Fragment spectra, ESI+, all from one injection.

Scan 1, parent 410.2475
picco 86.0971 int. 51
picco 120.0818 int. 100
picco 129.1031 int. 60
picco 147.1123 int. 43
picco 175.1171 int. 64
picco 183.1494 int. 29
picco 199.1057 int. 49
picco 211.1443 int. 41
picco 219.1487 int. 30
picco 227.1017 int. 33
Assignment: Low-mass fragments fit 129.1031 C6H13N2O+, 86.0971 C5H12N+. Often a marker: 86.0971 (leucine or isoleucine immonium); isomers are possible. Retention 4.0 min.

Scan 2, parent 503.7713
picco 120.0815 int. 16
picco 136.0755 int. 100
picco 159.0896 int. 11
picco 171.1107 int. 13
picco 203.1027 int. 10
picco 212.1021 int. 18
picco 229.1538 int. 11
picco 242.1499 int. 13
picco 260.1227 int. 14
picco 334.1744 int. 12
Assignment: No confident match or formula. Retention 3.6 min.

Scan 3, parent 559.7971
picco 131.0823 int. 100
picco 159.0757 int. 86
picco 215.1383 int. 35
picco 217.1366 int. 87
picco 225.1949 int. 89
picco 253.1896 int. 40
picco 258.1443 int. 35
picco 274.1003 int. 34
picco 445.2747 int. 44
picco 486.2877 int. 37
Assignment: Low-mass fragments fit 159.0757 C6H11N2O3+. Retention 4.0 min.

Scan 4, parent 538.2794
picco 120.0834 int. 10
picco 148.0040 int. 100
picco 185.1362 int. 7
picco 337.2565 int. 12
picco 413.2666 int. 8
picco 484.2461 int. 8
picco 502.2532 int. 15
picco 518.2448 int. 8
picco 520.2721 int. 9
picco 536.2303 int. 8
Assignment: Likely formula C26H45NO7S ([M+Na]+, ion C26H45NNaO7S+). Likely class: Steroids and steroid derivatives. Estimated probability 0.97. Retention 4.1 min.
Ranked candidates for C26H45NO7S [M+Na]+: taurohyocholic acid, CC(CCC(=O)NCCS(=O)(=O)O)C1CCC2C3C(O)C(O)C4CC(O)CCC4(C)C3CCC12C 0.10 | CC(CCC(=O)NCCS(=O)(=O)O)C1CCC2C3(O)CCC4CC(O)CCC4(C)C3CC(O)C12C 0.03 | CC(CCC(=O)NCCS(=O)(=O)O)C1CCC2C3CC(O)C4CC(O)CCC4(C)C3CC(O)C12C 0.03 | CC(CCC(=O)NCCS(=O)(=O)O)C1CCC2C3C(O)CC4CC(O)CCC4(C)C3(O)CCC12C 0.03 | something else 0.81
Peaks: 148.0040: C2H7NNaO3S+ | 185.1362: C11H21S+ | 520.2721: C26H43NNaO6S+

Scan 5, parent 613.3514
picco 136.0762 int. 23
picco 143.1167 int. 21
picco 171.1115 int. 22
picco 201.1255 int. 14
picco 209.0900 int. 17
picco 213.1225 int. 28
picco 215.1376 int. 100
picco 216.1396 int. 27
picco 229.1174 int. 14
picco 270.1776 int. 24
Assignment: Best ion formula, uncertain: C28H49N6O9+. The call may need more than this one scan. Estimated probability 0.72. Retention 3.5 min.
Peaks: 136.0762: C8H10NO+ | 143.1167: C7H15N2O+ | 171.1115: C8H15N2O2+ | 213.1225: C10H17N2O3+ | 215.1376: C10H19N2O3+ | 270.1776: C8H24N5O5+

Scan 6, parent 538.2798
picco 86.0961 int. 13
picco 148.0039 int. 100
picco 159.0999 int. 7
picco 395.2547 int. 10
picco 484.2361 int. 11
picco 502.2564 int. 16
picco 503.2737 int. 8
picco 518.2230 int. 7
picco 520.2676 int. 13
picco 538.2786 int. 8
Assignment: Tentatively Taurocholic acid, CC(CCC(=O)NCCS(=O)(=O)O)C1CCC2C3C(O)CC4CC(O)CCC4(C)C3CC(O)C12C or a related isomer (C26H45NO7S, [M+Na]+). Likely class: Steroids and steroid derivatives. Estimated probability 0.60. Retention 4.3 min.
Ranked candidates for C26H45NO7S [M+Na]+: taurohyocholic acid, CC(CCC(=O)NCCS(=O)(=O)O)C1CCC2C3C(O)C(O)C4CC(O)CCC4(C)C3CCC12C 0.08 | CC(CCC(=O)NCCS(=O)(=O)O)C1CCC2C3(O)CCC4CC(O)CCC4(C)C3CC(O)C12C 0.04 | Taurocholic acid, CC(CCC(=O)NCCS(=O)(=O)O)C1CCC2C3C(O)CC4CC(O)CCC4(C)C3CC(O)C12C 0.03 | something else 0.85
Peaks: 86.0961: C5H12N+ | 148.0039: C2H7NNaO3S+ | 520.2676: C26H43NNaO6S+ | 538.2786: C26H45NNaO7S+ precursor

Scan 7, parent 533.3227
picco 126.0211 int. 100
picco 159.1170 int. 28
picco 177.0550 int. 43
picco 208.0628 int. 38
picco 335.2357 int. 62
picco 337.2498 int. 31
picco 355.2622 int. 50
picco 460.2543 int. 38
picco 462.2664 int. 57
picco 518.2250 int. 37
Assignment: Likely taurohyocholic acid, CC(CCC(=O)NCCS(=O)(=O)O)C1CCC2C3C(O)C(O)C4CC(O)CCC4(C)C3CCC12C or a close isomer (C26H45NO7S, [M+NH4]+). Likely class: Steroids and steroid derivatives. Estimated probability 0.84. Retention 4.2 min.
Ranked candidates for C26H45NO7S [M+NH4]+: taurohyocholic acid, CC(CCC(=O)NCCS(=O)(=O)O)C1CCC2C3C(O)C(O)C4CC(O)CCC4(C)C3CCC12C 0.27 | CC(CCC(=O)NCCS(=O)(=O)O)C1CCC2C3(O)CCC4CC(O)CCC4(C)C3CC(O)C12C 0.08 | something else 0.65
Peaks: 126.0211: C2H8NO3S+ | 159.1170: C12H15+ | 177.0550: C10H9O3+ | 208.0628: C7H14NO4S+ | 355.2622: C24H35O2+ | 462.2664: C26H40NO4S+

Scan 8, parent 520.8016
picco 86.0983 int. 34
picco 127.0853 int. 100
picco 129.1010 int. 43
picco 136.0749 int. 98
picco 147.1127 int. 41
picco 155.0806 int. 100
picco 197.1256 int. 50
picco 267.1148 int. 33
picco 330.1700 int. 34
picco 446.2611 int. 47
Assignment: No confident match or formula. Retention 3.5 min.

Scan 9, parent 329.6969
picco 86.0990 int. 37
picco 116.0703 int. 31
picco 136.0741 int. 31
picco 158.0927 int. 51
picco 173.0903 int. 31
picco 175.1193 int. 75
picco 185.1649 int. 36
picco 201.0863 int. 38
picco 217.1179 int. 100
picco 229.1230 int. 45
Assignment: Low-mass fragments fit 116.0703 C5H10NO2+. Retention 2.5 min.

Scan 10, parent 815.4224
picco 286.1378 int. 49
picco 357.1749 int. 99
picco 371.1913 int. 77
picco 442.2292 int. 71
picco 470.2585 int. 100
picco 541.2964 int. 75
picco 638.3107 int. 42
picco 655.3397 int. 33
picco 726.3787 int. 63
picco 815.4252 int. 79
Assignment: Best ion formula, uncertain: C34H59N10O13+. Estimated probability 0.69. Retention 3.2 min.
Peaks: 726.3787: C31H52N9O11+ | 815.4252: C34H59N10O13+ precursor

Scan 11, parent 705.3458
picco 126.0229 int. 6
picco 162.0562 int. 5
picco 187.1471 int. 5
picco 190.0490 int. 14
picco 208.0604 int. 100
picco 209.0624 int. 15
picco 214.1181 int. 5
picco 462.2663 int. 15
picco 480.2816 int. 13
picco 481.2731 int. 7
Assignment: Unassigned. Retention 4.7 min.

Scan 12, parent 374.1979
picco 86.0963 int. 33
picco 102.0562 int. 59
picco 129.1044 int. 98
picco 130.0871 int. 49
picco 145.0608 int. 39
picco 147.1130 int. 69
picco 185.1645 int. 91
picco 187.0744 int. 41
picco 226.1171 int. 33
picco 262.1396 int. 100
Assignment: Low-mass fragments fit 130.0871 C6H12NO2+, 86.0963 C5H12N+. Often a marker: 86.0963 (leucine or isoleucine immonium); isomers are possible. Retention 2.2 min.

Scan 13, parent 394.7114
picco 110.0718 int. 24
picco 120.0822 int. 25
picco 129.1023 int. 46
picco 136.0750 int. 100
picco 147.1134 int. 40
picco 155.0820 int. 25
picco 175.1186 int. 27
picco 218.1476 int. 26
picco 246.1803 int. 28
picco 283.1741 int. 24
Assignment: No confident match or formula. Retention 2.9 min.

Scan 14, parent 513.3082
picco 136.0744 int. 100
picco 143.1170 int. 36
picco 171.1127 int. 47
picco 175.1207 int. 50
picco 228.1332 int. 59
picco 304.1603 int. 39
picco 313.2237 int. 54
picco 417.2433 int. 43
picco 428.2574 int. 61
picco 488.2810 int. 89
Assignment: No annotation. Retention 3.5 min.

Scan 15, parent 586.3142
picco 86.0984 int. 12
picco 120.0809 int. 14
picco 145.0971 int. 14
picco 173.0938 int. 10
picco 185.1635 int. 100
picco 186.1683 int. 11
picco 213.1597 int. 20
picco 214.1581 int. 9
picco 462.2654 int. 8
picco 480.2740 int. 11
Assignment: Not annotated. Retention 4.2 min.

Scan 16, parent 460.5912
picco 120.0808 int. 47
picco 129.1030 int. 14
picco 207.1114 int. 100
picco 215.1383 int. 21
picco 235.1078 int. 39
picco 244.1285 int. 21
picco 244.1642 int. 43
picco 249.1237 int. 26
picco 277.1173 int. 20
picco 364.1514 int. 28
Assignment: Low-mass fragments fit 129.1030 C6H13N2O+. Retention 4.4 min.

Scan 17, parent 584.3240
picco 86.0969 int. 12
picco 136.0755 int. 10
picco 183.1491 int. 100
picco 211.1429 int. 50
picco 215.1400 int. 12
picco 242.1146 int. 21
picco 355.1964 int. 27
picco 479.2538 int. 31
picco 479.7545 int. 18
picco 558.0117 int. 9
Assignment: Low-mass fragments fit 86.0969 C5H12N+. Retention 3.9 min.

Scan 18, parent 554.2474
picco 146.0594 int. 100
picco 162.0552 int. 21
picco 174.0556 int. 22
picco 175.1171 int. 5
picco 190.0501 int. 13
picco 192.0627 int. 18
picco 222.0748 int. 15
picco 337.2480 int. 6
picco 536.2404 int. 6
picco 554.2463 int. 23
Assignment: Formula candidates: C29H36N3O8+, score 0.19. Retention 4.3 min.

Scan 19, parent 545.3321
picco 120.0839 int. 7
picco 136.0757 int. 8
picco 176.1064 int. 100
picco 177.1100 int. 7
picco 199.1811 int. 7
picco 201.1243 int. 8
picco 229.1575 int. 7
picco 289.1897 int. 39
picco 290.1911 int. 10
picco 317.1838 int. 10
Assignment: Likely formula C29H44N4O6 ([M+H]+, ion C29H45N4O6+). Estimated probability 0.74. Retention 4.4 min.
Peaks: 136.0757: C8H10NO+ | 176.1064: C11H14NO+ | 199.1811: C11H23N2O+ | 201.1243: C9H17N2O3+ | 229.1575: C16H21O+ | 289.1897: C17H25N2O2+ | 317.1838: C18H25N2O3+

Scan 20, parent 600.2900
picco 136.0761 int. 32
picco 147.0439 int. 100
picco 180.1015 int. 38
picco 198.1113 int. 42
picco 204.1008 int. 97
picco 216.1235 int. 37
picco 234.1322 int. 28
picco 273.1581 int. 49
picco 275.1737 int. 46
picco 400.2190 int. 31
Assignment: Likely formula C31H41N3O9 ([M+H]+, ion C31H42N3O9+). Estimated probability 0.86. Retention 3.7 min.
Ranked candidates for C31H41N3O9 [M+H]+: O=C(C=Cc1ccc(O)cc1)NCCCN(CCCCNCC(=O)C(O)C(O)C(O)CO)C(=O)C=Cc1ccc(O)cc1 (in silico) 0.13 | something else 0.87
Peaks: 136.0761: C8H10NO+ | 147.0439: C9H7O2+ | 180.1015: C10H14NO2+ | 198.1113: C10H16NO3+ | 204.1008: C12H14NO2+ | 216.1235: C10H18NO4+ | 234.1322: C10H20NO5+ | 273.1581: C16H21N2O2+ | 275.1737: C16H23N2O2+

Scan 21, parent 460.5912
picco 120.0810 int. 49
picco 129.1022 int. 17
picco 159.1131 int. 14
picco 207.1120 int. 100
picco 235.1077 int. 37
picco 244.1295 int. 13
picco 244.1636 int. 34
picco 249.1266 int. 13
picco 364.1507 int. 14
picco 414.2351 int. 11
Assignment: Unknown. Retention 4.4 min.

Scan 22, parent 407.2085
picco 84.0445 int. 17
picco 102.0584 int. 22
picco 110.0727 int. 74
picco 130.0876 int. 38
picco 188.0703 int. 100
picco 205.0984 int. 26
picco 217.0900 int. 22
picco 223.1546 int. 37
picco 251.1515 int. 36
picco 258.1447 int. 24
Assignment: Low-mass fragments fit 84.0445 C4H6NO+. Often a marker: 84.0445 (glutamate or glutamine fragment); isomers are possible. Retention 2.4 min.

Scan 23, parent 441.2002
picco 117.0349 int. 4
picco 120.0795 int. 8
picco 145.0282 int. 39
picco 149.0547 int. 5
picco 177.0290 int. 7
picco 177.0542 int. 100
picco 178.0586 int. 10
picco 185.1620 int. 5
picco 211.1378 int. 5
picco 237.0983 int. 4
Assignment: [M+H]+ of C24H28N2O6, probably Diferuloyl putrescine, COc1cc(C=CC(=O)NCCCCNC(=O)C=Cc2ccc(O)c(OC)c2)ccc1O. Likely class: Cinnamic acids and derivatives. Estimated probability 0.78. Retention 4.3 min.
Ranked candidates for C24H28N2O6 [M+H]+: Diferuloyl putrescine, COc1cc(C=CC(=O)NCCCCNC(=O)C=Cc2ccc(O)c(OC)c2)ccc1O 0.78 | something else 0.22
Peaks: 145.0282: C9H5O2+ | 149.0547: C4H9N2O4+ | 177.0290: C8H5N2O3+ | 177.0542: C10H9O3+ feruloyl acylium

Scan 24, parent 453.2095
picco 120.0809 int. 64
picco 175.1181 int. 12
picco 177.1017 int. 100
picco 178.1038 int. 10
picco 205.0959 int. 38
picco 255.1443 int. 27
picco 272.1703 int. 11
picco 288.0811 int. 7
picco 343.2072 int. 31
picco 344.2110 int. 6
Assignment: Best ion formula, uncertain: C24H29N4O5+. A better scan would help confirm this. Estimated probability 0.66. Retention 2.9 min.
Peaks: 175.1181: C6H15N4O2+ | 177.1017: C10H13N2O+ | 205.0959: C11H13N2O2+ | 255.1443: C11H19N4O3+

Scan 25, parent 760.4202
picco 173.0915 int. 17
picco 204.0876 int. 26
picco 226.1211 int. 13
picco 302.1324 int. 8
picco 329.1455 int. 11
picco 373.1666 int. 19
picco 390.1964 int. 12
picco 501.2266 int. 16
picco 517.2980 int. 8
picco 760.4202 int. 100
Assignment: No confident match or formula. Retention 2.5 min.

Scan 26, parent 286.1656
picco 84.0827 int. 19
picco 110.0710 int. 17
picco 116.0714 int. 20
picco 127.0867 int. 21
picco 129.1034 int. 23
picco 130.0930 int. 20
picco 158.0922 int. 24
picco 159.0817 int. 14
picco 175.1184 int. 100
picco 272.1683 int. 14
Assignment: Low-mass fragments fit 116.0714 C5H10NO2+. Retention 2.5 min.

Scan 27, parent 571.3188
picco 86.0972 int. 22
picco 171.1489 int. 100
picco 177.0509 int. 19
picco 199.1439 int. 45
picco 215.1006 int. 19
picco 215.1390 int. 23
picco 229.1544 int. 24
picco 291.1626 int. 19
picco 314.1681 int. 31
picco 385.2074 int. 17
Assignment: Low-mass fragments fit 86.0972 C5H12N+. Often a marker: 86.0972 (leucine or isoleucine immonium); isomers are possible. Retention 4.0 min.

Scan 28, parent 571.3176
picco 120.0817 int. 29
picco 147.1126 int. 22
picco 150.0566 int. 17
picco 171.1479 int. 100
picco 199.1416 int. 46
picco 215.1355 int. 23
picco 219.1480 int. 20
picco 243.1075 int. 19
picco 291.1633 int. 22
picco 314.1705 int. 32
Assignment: No confident match or formula. Retention 4.0 min.

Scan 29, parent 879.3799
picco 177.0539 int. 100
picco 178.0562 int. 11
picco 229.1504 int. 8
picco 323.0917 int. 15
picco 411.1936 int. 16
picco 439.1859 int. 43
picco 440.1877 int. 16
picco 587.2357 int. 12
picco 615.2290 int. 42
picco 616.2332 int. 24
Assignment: Likely formula C48H54N4O12 ([M+H]+, ion C48H55N4O12+). Estimated probability 0.71. Retention 4.7 min.
Peaks: 177.0539: C10H9O3+ | 439.1859: C24H27N2O6+

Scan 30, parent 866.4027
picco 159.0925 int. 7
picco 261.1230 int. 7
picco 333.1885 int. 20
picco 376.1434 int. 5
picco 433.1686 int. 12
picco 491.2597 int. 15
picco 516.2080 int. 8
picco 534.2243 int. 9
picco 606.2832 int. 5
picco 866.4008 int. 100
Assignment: Best ion formula, uncertain: C41H56N9O12+. Estimated probability 0.64. Retention 3.9 min.
Peaks: 159.0925: C10H11N2+ | 261.1230: C14H17N2O3+ | 866.4008: C41H56N9O12+ precursor

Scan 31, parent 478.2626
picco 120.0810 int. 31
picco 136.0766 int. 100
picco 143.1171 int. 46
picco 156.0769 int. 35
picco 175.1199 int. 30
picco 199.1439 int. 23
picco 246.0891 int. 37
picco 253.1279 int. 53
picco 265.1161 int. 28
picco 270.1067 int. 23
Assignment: Low-mass fragments fit 136.0766 C8H10NO+. Often a marker: 136.0766 (tyrosine immonium); isomers are possible. Retention 3.5 min.

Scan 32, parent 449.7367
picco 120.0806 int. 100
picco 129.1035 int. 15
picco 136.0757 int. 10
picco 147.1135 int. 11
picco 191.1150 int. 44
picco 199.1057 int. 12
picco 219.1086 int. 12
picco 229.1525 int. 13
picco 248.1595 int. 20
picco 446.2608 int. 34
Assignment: No confident match or formula. Retention 3.4 min.

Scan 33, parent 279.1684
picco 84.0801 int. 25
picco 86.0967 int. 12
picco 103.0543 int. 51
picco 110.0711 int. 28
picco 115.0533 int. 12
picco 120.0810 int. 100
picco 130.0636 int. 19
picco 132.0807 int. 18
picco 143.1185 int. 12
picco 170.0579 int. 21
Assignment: Likely formula C15H22N2O3 ([M+H]+, ion C15H23N2O3+). Likely class: Carboxylic acids and derivatives. Estimated probability 0.80. Retention 3.4 min.
Peaks: 84.0801: C5H10N+ | 86.0967: C5H12N+ | 103.0543: C8H7+ | 115.0533: C9H7+ | 130.0636: C9H8N+ | 132.0807: C9H10N+ | 143.1185: C7H15N2O+

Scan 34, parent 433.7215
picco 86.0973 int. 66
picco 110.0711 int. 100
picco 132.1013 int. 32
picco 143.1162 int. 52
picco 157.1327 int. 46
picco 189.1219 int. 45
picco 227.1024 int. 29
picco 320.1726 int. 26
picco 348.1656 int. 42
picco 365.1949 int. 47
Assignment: Low-mass fragments fit 86.0973 C5H12N+. Often a marker: 86.0973 (leucine or isoleucine immonium); isomers are possible. Retention 3.0 min.

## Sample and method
Organism or sample type: Mus musculus
MS platform: maXis
Study design: Antibiotic-treated mice were gavaged with individual bile acids (glycocholic, taurocholic, tyrosocholic, or a phenylalanocholic/leucocholic/tyrosocholic mix) or vehicle. Tissues and blood from many body sites were profiled by LC-MS to map bile acid distribution.
Background: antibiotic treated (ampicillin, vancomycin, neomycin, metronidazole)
Health: healthy
Material: ileum
Extract: methanol-water (7:3)
Treatment: gavage of Glycocholic acid
Method: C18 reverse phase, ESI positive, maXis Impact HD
Project: Antibiotic Mice All Tissue
Accession: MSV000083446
